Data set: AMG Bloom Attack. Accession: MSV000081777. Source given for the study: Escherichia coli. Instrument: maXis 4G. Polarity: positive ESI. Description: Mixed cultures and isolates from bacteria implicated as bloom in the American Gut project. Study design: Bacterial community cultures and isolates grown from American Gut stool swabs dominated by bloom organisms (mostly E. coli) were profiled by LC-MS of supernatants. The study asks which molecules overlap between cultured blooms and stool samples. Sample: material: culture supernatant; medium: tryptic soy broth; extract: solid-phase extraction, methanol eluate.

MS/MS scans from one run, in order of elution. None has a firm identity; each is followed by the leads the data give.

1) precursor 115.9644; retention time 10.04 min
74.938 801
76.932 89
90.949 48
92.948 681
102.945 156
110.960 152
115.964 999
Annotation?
Likely inorganic or metal-containing ion. (p = 0.80)

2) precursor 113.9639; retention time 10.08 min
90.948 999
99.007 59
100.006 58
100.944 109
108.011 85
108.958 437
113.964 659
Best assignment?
Likely iron adduct ion: FeC2H4NO+. (p = 0.96)

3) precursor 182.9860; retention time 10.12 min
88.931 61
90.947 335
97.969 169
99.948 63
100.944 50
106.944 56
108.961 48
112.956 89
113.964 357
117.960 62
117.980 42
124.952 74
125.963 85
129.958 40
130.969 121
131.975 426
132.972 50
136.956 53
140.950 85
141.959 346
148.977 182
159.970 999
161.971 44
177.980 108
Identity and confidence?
Likely inorganic or metal-containing ion. (p = 0.80)

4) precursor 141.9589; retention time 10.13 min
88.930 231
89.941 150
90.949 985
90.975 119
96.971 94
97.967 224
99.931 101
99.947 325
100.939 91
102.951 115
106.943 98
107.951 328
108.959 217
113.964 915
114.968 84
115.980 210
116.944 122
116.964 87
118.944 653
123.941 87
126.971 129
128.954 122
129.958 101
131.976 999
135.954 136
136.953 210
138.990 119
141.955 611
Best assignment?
Likely inorganic or metal-containing ion. (p = 0.80)

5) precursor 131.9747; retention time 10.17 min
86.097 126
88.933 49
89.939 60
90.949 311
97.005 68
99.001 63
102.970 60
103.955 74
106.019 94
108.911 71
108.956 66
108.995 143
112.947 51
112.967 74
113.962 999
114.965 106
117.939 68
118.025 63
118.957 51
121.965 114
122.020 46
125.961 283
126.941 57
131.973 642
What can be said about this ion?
Likely inorganic or metal-containing ion. (p = 0.80)

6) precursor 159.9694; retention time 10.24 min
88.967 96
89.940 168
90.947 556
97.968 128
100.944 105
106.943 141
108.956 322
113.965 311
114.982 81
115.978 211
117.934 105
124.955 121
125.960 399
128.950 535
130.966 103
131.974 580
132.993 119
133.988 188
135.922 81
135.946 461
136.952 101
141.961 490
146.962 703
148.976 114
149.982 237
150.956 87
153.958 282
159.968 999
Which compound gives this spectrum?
Likely inorganic or metal-containing ion. (p = 0.80)

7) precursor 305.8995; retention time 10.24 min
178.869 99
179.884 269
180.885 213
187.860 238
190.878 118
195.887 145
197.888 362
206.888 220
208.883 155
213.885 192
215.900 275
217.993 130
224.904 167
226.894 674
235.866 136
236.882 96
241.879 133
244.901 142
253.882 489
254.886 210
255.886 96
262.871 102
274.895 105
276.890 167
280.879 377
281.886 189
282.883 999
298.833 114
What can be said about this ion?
Likely inorganic or metal-containing ion. A better scan would help confirm this. (p = 0.78)

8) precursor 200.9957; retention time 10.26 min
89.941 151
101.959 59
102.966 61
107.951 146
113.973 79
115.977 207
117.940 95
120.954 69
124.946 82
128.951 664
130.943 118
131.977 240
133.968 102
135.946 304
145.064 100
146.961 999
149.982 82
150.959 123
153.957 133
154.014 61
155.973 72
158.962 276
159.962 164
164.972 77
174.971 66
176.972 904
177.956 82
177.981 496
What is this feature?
Likely inorganic or metal-containing ion. (p = 0.80)

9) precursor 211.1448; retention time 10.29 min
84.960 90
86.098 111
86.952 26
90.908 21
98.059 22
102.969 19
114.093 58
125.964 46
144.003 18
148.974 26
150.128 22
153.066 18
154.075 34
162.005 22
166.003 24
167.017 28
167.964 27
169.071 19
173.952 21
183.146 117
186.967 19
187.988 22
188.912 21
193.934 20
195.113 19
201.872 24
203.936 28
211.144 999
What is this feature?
Tentative composition C11H19N2O2+.

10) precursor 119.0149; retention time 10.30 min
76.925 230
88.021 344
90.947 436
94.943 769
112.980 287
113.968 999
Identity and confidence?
Likely inorganic or metal-containing ion. A better scan would help confirm this. (p = 0.78)

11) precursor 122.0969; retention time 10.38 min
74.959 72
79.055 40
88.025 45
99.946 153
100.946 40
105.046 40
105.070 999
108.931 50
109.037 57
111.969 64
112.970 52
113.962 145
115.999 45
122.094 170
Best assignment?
Ion formula C8H12N+; adduct and structure open. A better scan would help confirm this. (p = 0.96).
Peaks: 79.055 C6H7+ (C2H5N lost); 105.070 C8H9+ (NH3 lost)

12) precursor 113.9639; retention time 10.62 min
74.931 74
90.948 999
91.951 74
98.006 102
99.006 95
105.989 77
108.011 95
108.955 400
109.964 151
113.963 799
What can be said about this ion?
Likely inorganic or metal-containing ion. (p = 0.80)

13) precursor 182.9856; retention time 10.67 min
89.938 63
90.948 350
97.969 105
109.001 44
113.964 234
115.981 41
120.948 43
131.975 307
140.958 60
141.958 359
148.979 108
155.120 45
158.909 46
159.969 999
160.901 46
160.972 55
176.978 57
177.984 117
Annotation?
Likely inorganic or metal-containing ion. (p = 0.80)

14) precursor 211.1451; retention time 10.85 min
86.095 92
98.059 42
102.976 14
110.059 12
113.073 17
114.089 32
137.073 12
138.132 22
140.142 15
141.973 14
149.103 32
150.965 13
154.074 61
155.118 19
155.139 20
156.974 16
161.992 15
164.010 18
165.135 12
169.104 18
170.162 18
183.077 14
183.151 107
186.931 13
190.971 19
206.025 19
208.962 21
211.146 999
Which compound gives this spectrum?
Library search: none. No confident formula. Losses from the precursor: CO to 183.151.

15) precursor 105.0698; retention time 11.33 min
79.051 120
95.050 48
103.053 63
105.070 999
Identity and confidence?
Ion formula C8H9+; adduct and structure open. A better scan would help confirm this.

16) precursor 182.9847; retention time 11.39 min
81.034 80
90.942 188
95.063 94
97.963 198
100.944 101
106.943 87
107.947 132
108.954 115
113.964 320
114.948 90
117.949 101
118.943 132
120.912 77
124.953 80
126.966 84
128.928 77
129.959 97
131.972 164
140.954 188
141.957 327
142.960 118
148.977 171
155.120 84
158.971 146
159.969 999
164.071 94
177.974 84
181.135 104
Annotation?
Likely inorganic or metal-containing ion. A better scan would help confirm this. (p = 0.78)

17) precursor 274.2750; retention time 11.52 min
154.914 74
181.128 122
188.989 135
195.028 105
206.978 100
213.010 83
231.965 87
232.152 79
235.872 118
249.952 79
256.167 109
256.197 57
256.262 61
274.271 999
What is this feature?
Ion formula C16H36NO2+; adduct and structure open. A better scan would help confirm this.

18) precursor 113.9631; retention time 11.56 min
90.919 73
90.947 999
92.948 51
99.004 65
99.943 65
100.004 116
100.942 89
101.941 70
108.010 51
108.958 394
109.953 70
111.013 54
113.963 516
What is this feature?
Likely inorganic or metal-containing ion. (p = 0.80)

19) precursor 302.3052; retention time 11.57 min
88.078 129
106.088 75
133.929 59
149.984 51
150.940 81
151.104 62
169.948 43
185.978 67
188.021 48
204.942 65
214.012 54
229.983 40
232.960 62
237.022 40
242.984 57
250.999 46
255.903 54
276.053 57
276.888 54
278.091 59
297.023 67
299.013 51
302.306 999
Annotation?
Tentative composition C18H40NO2+. A better scan would help confirm this.
